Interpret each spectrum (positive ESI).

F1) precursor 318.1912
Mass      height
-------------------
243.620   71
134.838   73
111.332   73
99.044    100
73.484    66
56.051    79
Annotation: Best ion formula, uncertain: C15H28NO6+. Some main peaks are unassigned, so the spectrum may be mixed. RT 14.2 min. Collision energy 30.

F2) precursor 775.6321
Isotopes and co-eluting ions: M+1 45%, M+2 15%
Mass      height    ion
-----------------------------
185.077   2
184.073   100       C5H15NO4P+
86.096    3
Annotation: Likely the lipid SM 38:1;O3 (C43H88N2O7P, [M]+). Confidence 0.85. RT 14.2 min. Collision energy 30.

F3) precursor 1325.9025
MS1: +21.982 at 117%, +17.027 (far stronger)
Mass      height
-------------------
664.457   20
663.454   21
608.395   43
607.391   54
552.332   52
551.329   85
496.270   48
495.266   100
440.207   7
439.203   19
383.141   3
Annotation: Best ion formula, uncertain: C84H127O8P2+. Another ion of the same compound would help confirm this. Some main peaks are unassigned, so the spectrum may be mixed. RT 14.2 min. Collision energy 30.

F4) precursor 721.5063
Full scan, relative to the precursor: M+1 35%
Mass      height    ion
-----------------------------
663.458   35
608.396   26
607.390   79        C38H56O4P+
580.529   33
579.527   16
578.520   18
552.330   29
551.329   100       C34H48O4P+
495.266   92        C30H40O4P+
184.074   29        C5H15NO4P+
Annotation: Best ion formula, uncertain: C44H70N2O4P+. Another ion of the same compound would help confirm this. Confidence 0.84. RT 14.3 min. Collision energy 30.

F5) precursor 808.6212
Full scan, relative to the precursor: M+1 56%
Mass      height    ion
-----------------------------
185.076   3
184.073   100       C5H15NO4P+
146.982   3
146.154   4
86.096    3
Annotation: Best ion formula, uncertain: C47H87NO7P+. RT 14.2 min. Collision energy 30.

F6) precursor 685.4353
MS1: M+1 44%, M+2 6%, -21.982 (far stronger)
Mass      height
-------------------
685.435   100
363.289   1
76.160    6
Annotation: Composition C42H63NaO4P+; not identified further. Another ion of the same compound would help confirm this. RT 14.2 min. Collision energy 30.

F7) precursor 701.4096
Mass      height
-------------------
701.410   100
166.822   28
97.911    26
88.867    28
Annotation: Best ion formula, uncertain: C42H63KO4P+. Another ion of the same compound would help confirm this. RT 14.2 min. Collision energy 30.

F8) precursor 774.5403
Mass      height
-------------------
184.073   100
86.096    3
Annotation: Best ion formula, uncertain: C43H78NNaO7P+. Another ion of the same compound would help confirm this. Confidence 0.82. The spectrum may be mixed. RT 14.3 min. Collision energy 30.

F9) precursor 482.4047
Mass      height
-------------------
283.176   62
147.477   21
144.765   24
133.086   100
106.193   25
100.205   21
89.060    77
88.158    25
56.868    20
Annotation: Ion C25H56NO7+, likely [M+NH4]+ of C25H52O7; structure open. RT 14.2 min. Collision energy 30.

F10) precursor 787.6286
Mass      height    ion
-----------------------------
185.077   12
184.073   100       C5H15NO4P+
86.096    3
Annotation: Best ion formula, uncertain: C44H88N2O7P+. Confidence 0.58. RT 14.2 min. Collision energy 30.

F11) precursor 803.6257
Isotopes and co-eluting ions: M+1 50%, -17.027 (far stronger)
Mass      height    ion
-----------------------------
186.078   17
185.077   30
184.073   100       C5H15NO4P+
140.069   3
125.000   4
86.097    6         C5H12N+
Annotation: Best ion formula, uncertain: C44H88N2O8P+. Another ion of the same compound would help confirm this. Confidence 0.84. RT 14.2 min. Collision energy 30.

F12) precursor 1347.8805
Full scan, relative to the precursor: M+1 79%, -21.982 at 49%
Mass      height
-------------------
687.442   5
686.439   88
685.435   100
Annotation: Composition C84H126NaO8P2+; not identified further. Another ion of the same compound would help confirm this. Some main peaks are unassigned, so the spectrum may be mixed. RT 14.3 min. Collision energy 30.

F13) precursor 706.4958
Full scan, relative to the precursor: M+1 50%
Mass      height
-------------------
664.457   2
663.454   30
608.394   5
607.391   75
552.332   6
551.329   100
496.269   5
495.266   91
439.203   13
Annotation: Formula candidates: C44H69NO4P+ (score 0.48, explains 82%). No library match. RT 14.2 min. Collision energy 30.

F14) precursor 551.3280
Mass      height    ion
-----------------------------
551.329   8         precursor
496.269   7
495.266   100       C30H40O4P+ (loss of C4H8)
440.207   4
439.203   67        C26H32O4P+
383.141   26        C22H24O4P+
327.078   6         C18H16O4P+
Annotation: Tentatively bis(2,4-ditert-butylphenyl) phenyl phosphate, CC(C)(C)c1ccc(OP(=O)(Oc2ccccc2)Oc2ccc(C(C)(C)C)cc2C(C)(C)C)c(C(C)(C)C)c1 (C34H47O4P, [M+H]+). Likely class: Organic phosphoric acids and derivatives. Confidence 0.55. RT 14.2 min. Collision energy 30.
Ranked candidates for C34H47O4P [M+H]+: bis(2,4-ditert-butylphenyl) phenyl phosphate, CC(C)(C)c1ccc(OP(=O)(Oc2ccccc2)Oc2ccc(C(C)(C)C)cc2C(C)(C)C)c(C(C)(C)C)c1: 55% | something else: 45%

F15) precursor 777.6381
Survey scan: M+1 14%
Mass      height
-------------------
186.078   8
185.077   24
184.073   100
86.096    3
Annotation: Best ion formula, uncertain: C43H88N2O7P+. What was isolated is the M+2 isotope of that ion. Confidence 0.56. RT 14.3 min. Collision energy 30.

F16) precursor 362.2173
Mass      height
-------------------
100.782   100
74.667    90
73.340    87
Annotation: Best ion formula, uncertain: C17H32NO7+. This scan alone may not settle the call. Some main peaks are unassigned, so the spectrum may be mixed. RT 14.2 min. Collision energy 30.

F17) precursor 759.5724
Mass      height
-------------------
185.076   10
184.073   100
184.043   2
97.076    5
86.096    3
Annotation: Likely the lipid PC 34:2 (C42H80NO8P, [M+H]+). What was isolated is the M+1 isotope of that ion. Confidence 0.88. The spectrum may be mixed. RT 14.2 min. Collision energy 30.

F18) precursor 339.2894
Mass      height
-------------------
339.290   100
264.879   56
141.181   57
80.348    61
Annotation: Composition C21H39O3+; not identified further. This scan alone may not settle the call. Some main peaks are unassigned, so the spectrum may be mixed. RT 14.2 min. Collision energy 30.

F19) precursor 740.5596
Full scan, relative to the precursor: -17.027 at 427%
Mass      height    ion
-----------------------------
599.520   8
570.550   15
569.544   4
562.555   7         C37H72NO2+
560.539   16        C37H70NO2+
555.976   4
548.549   4
500.202   4
268.264   5
250.253   100       C17H32N+
238.253   17        C16H32N+
164.009   5
120.966   4
97.101    4         C7H13+
95.085    4         C7H11+
Annotation: Best ion formula, uncertain: C42H79NO7P+. Likely class: Glycerophospholipids. This scan alone may not settle the call. Confidence 0.84. RT 14.3 min. Collision energy 30.

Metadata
Sample origin: Caenorhabditis elegans
Mass spectrometer: Thermo Orbitrap ID-X Tribrid
Time: day 1 adult
Genotype: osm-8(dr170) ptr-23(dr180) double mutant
Material: whole worms (day 1 adults)
Method: positive mode lipidomics, C18
Medium: NGM plates with OP50, 51 mM NaCl
Sample metadata: sample source: C.Elegans tissue
Title: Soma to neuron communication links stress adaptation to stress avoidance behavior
